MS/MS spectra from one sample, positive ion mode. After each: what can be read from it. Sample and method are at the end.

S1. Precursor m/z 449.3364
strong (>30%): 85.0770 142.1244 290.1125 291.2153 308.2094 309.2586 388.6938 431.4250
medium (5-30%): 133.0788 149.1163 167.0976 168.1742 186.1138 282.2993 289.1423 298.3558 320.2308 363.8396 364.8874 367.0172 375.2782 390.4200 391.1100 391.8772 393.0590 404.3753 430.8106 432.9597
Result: Ion formula probably C26H45N2O4+. This scan alone may not settle the call. Some main peaks are unassigned, so the spectrum may be mixed. Elutes at 864 s.

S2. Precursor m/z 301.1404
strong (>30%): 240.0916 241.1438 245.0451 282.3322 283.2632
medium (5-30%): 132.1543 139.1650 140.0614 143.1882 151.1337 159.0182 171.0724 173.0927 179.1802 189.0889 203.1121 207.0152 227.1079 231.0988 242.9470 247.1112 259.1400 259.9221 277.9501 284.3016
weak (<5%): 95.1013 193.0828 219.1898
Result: Ion formula probably C16H22NaO4+. This scan alone may not settle the call. Elutes at 871 s.

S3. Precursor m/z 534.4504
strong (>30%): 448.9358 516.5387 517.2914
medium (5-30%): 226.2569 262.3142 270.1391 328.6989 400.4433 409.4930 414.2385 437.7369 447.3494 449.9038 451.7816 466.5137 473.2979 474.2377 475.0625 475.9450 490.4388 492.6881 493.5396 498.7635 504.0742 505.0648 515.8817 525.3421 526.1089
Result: Ion formula probably C33H60NO4+. This scan alone may not settle the call. Some main peaks are unassigned, so the spectrum may be mixed. Elutes at 934 s.

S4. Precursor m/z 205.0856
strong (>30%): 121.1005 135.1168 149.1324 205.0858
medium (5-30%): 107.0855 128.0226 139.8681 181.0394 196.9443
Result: The ion is C12H13O3+. This scan alone may not settle the call. Elutes at 820 s.

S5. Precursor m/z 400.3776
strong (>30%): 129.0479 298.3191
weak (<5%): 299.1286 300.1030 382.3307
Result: The ion is C24H50NO3+. This scan alone may not settle the call. Some main peaks are unassigned, so the spectrum may be mixed. Elutes at 833 s.

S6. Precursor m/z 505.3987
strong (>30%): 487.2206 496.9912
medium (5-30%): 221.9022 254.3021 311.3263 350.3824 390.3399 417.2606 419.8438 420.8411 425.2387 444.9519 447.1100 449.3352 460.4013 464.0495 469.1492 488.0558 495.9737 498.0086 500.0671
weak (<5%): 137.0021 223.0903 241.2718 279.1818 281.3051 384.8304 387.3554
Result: Ion formula probably C30H53N2O4+. This scan alone may not settle the call. Some main peaks are unassigned, so the spectrum may be mixed. Elutes at 891 s.

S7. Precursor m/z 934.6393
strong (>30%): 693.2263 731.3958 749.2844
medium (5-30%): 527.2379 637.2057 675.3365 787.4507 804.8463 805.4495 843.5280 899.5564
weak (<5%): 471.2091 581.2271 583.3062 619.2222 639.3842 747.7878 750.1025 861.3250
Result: Ion formula probably C56H88NO10+. This scan alone may not settle the call. Some main peaks are unassigned, so the spectrum may be mixed. Elutes at 783 s.

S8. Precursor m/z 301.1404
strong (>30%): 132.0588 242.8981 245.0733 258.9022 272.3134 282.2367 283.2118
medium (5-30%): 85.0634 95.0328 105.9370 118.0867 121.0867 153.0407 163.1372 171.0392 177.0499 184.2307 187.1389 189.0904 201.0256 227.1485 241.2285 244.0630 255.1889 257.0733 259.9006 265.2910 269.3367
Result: Ion formula probably C16H22NaO4+. Elutes at 777 s.

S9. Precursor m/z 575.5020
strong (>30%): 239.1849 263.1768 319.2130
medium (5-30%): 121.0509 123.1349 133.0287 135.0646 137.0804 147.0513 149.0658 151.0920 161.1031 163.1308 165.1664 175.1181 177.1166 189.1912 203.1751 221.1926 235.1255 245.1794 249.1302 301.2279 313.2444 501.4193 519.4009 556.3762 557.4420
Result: Ion formula probably C37H67O4+. This scan alone may not settle the call. Some main peaks are unassigned, so the spectrum may be mixed. Elutes at 902 s.

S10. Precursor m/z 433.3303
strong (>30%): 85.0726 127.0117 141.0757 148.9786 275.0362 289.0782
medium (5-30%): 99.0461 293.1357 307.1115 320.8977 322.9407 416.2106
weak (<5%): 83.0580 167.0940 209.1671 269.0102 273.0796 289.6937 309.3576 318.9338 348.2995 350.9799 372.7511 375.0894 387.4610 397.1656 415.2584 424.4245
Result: Ion formula probably C27H45O4+. This scan alone may not settle the call. Some main peaks are unassigned, so the spectrum may be mixed. Elutes at 909 s.

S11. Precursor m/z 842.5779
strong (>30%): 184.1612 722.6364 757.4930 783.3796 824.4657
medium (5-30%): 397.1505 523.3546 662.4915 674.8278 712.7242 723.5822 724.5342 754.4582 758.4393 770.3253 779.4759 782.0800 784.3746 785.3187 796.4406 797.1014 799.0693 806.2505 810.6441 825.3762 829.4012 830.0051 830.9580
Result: Ion formula probably C50H76N5O6+. Another ion of the same compound would help confirm this. Elutes at 857 s.

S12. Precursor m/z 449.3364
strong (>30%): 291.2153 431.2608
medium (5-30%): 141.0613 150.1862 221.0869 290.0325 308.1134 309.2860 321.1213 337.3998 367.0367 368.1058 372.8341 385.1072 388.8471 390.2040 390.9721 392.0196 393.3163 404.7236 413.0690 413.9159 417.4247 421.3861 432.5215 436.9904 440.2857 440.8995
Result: Ion formula probably C26H45N2O4+. This scan alone may not settle the call. Some main peaks are unassigned, so the spectrum may be mixed. Elutes at 838 s.

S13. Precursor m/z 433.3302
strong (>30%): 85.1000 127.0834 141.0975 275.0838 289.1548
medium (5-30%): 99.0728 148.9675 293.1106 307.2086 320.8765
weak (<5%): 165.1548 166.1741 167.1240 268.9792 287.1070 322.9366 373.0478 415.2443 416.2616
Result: Ion formula probably C27H45O4+. This scan alone may not settle the call. Some main peaks are unassigned, so the spectrum may be mixed. Elutes at 878 s.

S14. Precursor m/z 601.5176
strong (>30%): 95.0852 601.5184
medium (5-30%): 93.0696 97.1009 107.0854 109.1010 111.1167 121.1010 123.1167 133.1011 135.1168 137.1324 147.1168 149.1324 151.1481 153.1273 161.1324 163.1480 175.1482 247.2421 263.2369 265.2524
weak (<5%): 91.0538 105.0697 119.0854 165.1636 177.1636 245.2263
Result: Ion C39H69O4+, likely [M+H-H2O]+ of C39H70O5; structure open. (p = 0.84). Elutes at 918 s.

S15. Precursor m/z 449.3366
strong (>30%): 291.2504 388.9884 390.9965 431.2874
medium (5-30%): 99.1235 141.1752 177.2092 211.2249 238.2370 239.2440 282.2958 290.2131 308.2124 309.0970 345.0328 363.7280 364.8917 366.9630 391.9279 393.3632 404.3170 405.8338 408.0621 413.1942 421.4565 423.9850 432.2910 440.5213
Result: Ion formula probably C26H45N2O4+. This scan alone may not settle the call. Some main peaks are unassigned, so the spectrum may be mixed. Elutes at 808 s.

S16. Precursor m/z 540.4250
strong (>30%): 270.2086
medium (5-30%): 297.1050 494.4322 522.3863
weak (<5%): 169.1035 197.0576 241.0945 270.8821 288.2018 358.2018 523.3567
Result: Ion formula probably C31H58NO6+. This scan alone may not settle the call. Elutes at 769 s.

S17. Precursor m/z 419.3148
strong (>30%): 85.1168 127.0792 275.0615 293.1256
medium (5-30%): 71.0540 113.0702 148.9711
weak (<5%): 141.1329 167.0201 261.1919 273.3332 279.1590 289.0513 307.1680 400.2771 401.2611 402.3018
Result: Ion formula probably C26H43O4+. This scan alone may not settle the call. Some main peaks are unassigned, so the spectrum may be mixed. Elutes at 775 s.

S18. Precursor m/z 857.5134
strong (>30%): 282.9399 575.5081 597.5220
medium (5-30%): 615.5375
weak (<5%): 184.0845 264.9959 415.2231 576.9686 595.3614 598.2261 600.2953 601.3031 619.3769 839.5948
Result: Ion formula probably C43H79NaO13P+. This scan alone may not settle the call. Elutes at 908 s.

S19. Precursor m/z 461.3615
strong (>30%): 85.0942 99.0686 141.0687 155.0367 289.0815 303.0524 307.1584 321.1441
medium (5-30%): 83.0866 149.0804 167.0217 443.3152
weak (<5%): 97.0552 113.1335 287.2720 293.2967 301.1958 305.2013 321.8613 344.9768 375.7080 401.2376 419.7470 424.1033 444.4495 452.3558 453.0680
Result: Ion formula probably C29H49O4+. This scan alone may not settle the call. Some main peaks are unassigned, so the spectrum may be mixed. Elutes at 937 s.

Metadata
Sample origin: Homo sapiens
Study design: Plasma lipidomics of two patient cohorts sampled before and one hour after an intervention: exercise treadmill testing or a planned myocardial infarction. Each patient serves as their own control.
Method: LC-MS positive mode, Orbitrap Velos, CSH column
Extract: modified Folch chloroform/methanol
Material: plasma
Study: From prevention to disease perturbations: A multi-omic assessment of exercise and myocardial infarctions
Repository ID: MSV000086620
